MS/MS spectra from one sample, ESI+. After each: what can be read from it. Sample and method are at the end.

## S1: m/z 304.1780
vs, above 50% of base peak: 86.0972 [C5H12N+],304.1773 [precursor]
s, 20-50%: 120.0817 [C8H10N+],129.1032 [C6H13N2O+],136.0638 [C7H8N2O+•],245.1312
m, 5-20%: 84.0441 [C4H6NO+],84.0811 [C5H10N+],91.0529,97.0767 [C5H9N2+],98.0619,110.0715 [C5H8N3+],127.0406,128.9399,130.0614 [C4H8N3O2+],146.0598 [C9H8NO+],158.0927 [C6H12N3O2+],164.1172,184.0747,185.1679,188.0699,199.1817,200.1060 [C11H12N4+•],217.1344 [C13H17N2O+],262.1417 [C13H18N4O2+•],277.0311,277.1589,278.2095
Best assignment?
[M+H]+ of C15H21N5O2; a weak lead is N=C(N)NCCCC1NC(=O)C(Cc2ccccc2)NC1=O or something close to it. Class: Carboxylic acids and derivatives. A better scan would help confirm this. Confidence 0.66. Eluted at 1.5 min.
Ranked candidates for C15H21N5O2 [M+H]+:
  66% N=C(N)NCCCC1NC(=O)C(Cc2ccccc2)NC1=O
  34% none of these

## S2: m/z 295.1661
vs, above 50% of base peak: 86.0967 [C5H12N+]
m, 5-20%: 84.0804 [C5H10N+],87.1005,120.0810 [C8H10N+],129.1016 [C6H13N2O+],182.0832,231.1145 [C13H15N2O2+],293.1581,295.1652
w, below 5%: 136.0762 [C8H10NO+],166.0839,230.1504,275.1467,277.1187,281.0563
Best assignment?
[M+H]+ of C15H22N2O4; a weak lead is H-Leu-Tyr-OH, CC(C)CC(N)C(=O)NC(Cc1ccc(O)cc1)C(=O)O or something close to it. Confidence 0.52. Eluted at 1.5 min.
Ranked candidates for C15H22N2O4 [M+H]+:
  52% H-Leu-Tyr-OH, CC(C)CC(N)C(=O)NC(Cc1ccc(O)cc1)C(=O)O
  11% Ile-Tyr, CCC(C)C(N)C(=O)NC(Cc1ccc(O)cc1)C(=O)O
  37% none of these

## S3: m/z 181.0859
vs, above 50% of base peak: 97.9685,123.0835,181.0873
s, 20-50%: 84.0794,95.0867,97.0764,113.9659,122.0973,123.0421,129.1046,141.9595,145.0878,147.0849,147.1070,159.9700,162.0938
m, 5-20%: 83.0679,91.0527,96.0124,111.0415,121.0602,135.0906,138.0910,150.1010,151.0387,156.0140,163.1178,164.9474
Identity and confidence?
Low-mass fragments fit 95.0867 C7H11+. Eluted at 1.5 min.

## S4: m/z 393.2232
vs, above 50% of base peak: 188.0719 [C11H10NO2+],205.0982 [C11H13N2O2+]
s, 20-50%: 84.0811 [C5H10N+],86.0974 [C5H12N+],146.0610 [C9H8NO+],309.1830 [C16H25N2O4+],357.2028 [C17H29N2O6+],375.2135 [C17H31N2O7+]
m, 5-20%: 118.0673,130.0510 [C5H8NO3+],143.0735 [C10H9N+•],143.1201,150.0924 [C9H12NO+],164.1071 [C10H14NO+],189.0740,192.0797,193.0005,198.1126 [C10H16NO3+],206.0969 [C15H12N+],216.1226 [C10H18NO4+],223.0652,225.0578,227.0397,230.1381 [C11H20NO4+],231.1748 [C16H23O+],245.1383 [C12H21O5+],294.1460 [C16H22O5+•],391.2399
Which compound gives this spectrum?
Best ion formula, uncertain: C17H33N2O8+. A better scan would help confirm this. Confidence 0.78. Eluted at 1.5 min.

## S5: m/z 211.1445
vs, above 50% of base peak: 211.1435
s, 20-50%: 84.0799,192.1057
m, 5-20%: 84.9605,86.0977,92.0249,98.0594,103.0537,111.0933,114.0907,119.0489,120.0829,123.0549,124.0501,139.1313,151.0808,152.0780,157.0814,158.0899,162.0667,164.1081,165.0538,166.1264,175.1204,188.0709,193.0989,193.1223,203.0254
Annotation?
Best ion formula, uncertain: C11H19N2O2+. Eluted at 1.5 min.

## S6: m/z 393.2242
vs, above 50% of base peak: 129.1018 [C6H13N2O+],146.0619,188.0709 [C11H10NO2+],205.0989,309.1803 [C16H25N2O4+],339.1920 [C17H27N2O5+],357.2040 [C17H29N2O6+]
s, 20-50%: 84.0818 [C5H10N+],86.0978,118.0655 [C8H8N+],144.0833,182.1203,207.0346,212.1335,225.0603 [C7H13O8+],230.1399 [C11H20NO4+],231.1729,310.1885,358.2037,375.2213,391.2428,393.2226 [precursor]
m, 5-20%: 130.0499 [C5H8NO3+],143.0728 [C10H9N+•],167.0561 [C5H11O6+],175.1148,196.0970 [C10H14NO3+],391.2065
Annotation?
Best ion formula, uncertain: C17H33N2O8+. A better scan would help confirm this. Confidence 0.80. Eluted at 1.5 min.

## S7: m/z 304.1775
vs, above 50% of base peak: 86.0970 [C5H12N+],304.1779 [precursor]
s, 20-50%: 136.0647,199.1838,245.1282 [C14H17N2O2+]
m, 5-20%: 84.0466,84.0824,91.0555,98.0615,105.0715,110.0716 [C5H8N3+],119.0740 [C8H9N+•],120.0820 [C8H10N+],130.0882,143.1179 [C7H15N2O+],148.0820,156.0804 [C11H10N+],185.1665,189.1223,190.0639,195.0868 [C8H11N4O2+],200.1095,200.1970,213.1655,217.1387,227.1777,287.1561,302.2050
Annotation?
Likely N=C(N)NCCCC1NC(=O)C(Cc2ccccc2)NC1=O or a close isomer (C15H21N5O2, [M+H]+). Class: Carboxylic acids and derivatives. A better scan would help confirm this. Confidence 0.71. Eluted at 1.5 min.
Ranked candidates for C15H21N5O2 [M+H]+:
  71% N=C(N)NCCCC1NC(=O)C(Cc2ccccc2)NC1=O
  29% none of these

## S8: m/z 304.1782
vs, above 50% of base peak: 86.0973 [C5H12N+],304.1788 [precursor]
s, 20-50%: 84.0813 [C5H10N+],120.0799,199.1823,245.1291 [C14H17N2O2+]
m, 5-20%: 84.0428,91.0550 [C7H7+],97.0283 [C5H5O2+],98.0577,105.0715,129.1026 [C6H13N2O+],130.0568,136.0637 [C7H8N2O+•],144.0820 [C10H10N+],159.0908,159.1098,173.0966 [C12H13O+],185.1671,188.0652,200.1063,205.0956,217.1351 [C13H17N2O+],225.0878,246.1356 [C12H16N5O+],255.1128,261.1557,287.0975
What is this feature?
[M+H]+ of C15H21N5O2; a weak lead is N=C(N)NCCCC1NC(=O)C(Cc2ccccc2)NC1=O or something close to it. A better scan would help confirm this. Confidence 0.58. Eluted at 1.5 min.
Ranked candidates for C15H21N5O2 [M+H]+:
  58% N=C(N)NCCCC1NC(=O)C(Cc2ccccc2)NC1=O
  42% none of these

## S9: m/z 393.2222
vs, above 50% of base peak: 188.0714 [C11H10NO2+],205.0977 [C11H13N2O2+],309.1810 [C16H25N2O4+]
s, 20-50%: 120.0829,146.0616,164.1065 [C10H14NO+],227.0430,339.1917 [C17H27N2O5+],357.2030 [C17H29N2O6+],375.2123 [C17H31N2O7+]
m, 5-20%: 84.0790,86.0990,118.0669,126.0958,129.1026 [C6H13N2O+],132.0818 [C9H10N+],144.0818 [C10H10N+],147.0734,159.0910 [C10H11N2+],186.1204,198.1127 [C10H16NO3+],206.1019,225.0372 [C5H9N2O8+],230.1447,231.1710 [C11H23N2O3+],358.2109 [C17H30N2O6+•],391.1984,393.2277 [precursor]
What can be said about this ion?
Best ion formula, uncertain: C17H33N2O8+. A better scan would help confirm this. Confidence 0.66. Eluted at 1.4 min.

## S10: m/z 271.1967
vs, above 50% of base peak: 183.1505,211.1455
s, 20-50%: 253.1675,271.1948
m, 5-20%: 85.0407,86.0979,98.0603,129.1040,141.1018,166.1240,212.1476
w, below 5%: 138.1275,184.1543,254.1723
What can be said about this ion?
Best ion formula, uncertain: C12H24N5O2+. The selected precursor is its M+1 isotope peak. Confidence 0.65. Eluted at 1.5 min.

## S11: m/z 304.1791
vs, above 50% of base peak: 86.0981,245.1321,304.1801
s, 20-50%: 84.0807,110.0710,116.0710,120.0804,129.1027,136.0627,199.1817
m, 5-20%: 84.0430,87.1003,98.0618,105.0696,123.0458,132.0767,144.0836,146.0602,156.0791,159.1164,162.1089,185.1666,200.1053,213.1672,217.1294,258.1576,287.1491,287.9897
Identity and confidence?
Low-mass fragments fit 159.1164 C12H15+, 129.1027 C6H13N2O+, 120.0804 C8H10N+, 116.0710 C5H10NO2+, 110.0710 C5H8N3+, 105.0696 C8H9+, 84.0807 C5H10N+. Often a marker: 120.0804 (phenylalanine immonium), 110.0710 (histidine immonium), 84.0807 (lysine or pipecolate immonium); isomers are possible. Eluted at 1.4 min.

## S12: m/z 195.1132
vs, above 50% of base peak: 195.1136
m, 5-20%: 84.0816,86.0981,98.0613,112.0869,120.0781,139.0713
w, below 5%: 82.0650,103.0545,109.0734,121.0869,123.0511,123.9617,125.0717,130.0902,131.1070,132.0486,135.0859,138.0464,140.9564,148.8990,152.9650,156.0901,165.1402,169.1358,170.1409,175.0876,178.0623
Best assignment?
Best ion formula, uncertain: C10H15N2O2+. A better scan would help confirm this. Eluted at 1.4 min.

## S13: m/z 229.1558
vs, above 50% of base peak: 86.0967 [C5H12N+],116.0714 [C5H10NO2+]
s, 20-50%: 229.1572 [precursor]
m, 5-20%: 87.0995,117.0751
w, below 5%: 84.0800 [C5H10N+],129.1006
Annotation?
[M+H]+ of C11H20N2O3; a weak lead is H-Ile-Pro-OH, CCC(C)C(N)C(=O)N1CCCC1C(=O)O or something close to it. Class: Carboxylic acids and derivatives. Confidence 0.50. Eluted at 1.4 min.
Ranked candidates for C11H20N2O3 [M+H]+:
  18% H-Ile-Pro-OH, CCC(C)C(N)C(=O)N1CCCC1C(=O)O
  14% Leucylproline, CC(C)CC(N)C(=O)N1CCCC1C(=O)O
  68% none of these

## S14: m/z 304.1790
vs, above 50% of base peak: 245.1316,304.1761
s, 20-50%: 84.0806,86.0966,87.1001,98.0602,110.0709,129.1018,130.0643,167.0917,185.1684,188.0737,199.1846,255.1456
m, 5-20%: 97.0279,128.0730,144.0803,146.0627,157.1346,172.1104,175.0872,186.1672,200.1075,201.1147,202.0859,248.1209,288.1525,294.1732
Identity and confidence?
Best ion formula, uncertain: C15H22N5O2+. A better scan would help confirm this. Eluted at 1.4 min.

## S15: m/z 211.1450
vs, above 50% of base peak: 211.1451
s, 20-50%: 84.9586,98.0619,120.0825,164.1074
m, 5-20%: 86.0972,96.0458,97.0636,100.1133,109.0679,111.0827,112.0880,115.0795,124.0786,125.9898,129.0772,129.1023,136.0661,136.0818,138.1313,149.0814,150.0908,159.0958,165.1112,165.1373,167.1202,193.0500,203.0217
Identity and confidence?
Best ion formula, uncertain: C11H19N2O2+. Eluted at 1.5 min.

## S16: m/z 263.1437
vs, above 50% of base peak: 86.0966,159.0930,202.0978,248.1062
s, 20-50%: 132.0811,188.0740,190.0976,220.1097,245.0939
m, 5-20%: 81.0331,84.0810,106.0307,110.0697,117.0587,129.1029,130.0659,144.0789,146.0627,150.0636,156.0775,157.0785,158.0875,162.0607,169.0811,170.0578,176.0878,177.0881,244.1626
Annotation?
Low-mass fragments fit 129.1029 C6H13N2O+, 86.0966 C5H12N+, 84.0810 C5H10N+. Often a marker: 86.0966 (leucine or isoleucine immonium), 84.0810 (lysine or pipecolate immonium); isomers are possible. Eluted at 1.5 min.

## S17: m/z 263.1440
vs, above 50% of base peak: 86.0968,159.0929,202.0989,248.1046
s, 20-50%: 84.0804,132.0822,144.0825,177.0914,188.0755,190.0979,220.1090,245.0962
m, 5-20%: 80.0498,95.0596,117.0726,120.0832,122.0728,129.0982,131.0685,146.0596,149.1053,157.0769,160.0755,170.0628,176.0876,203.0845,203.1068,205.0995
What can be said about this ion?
Low-mass fragments fit 86.0968 C5H12N+. Often a marker: 86.0968 (leucine or isoleucine immonium); isomers are possible. Eluted at 1.5 min.

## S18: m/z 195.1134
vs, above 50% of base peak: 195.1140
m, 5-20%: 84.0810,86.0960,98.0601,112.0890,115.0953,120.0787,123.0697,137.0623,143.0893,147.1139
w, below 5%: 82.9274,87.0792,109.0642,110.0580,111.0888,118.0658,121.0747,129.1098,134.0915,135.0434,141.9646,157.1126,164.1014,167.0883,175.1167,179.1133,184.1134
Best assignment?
Best ion formula, uncertain: C10H15N2O2+. Eluted at 1.4 min.

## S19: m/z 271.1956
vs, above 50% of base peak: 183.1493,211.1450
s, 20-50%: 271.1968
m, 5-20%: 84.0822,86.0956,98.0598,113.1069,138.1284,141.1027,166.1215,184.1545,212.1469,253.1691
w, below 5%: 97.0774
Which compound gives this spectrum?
Low-mass fragments fit 138.1284 C9H16N+, 113.1069 C6H13N2+, 86.0956 C5H12N+. Often a marker: 86.0956 (leucine or isoleucine immonium); isomers are possible. Eluted at 1.5 min.

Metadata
Species: Paraeggerthella hongkongensis
Instrument: maXis
Study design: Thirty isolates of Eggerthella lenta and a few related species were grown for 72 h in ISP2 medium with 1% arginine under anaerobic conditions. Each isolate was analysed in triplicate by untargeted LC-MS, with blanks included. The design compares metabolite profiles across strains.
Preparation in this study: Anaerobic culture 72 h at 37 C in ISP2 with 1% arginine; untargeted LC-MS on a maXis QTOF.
Setting: anaerobic, 37 C
Method: maXis
Strain: RC22A
Time: 72 h
Medium: ISP2 with 1% arginine
Project: UCSF E lenta cultures of 30 isolates
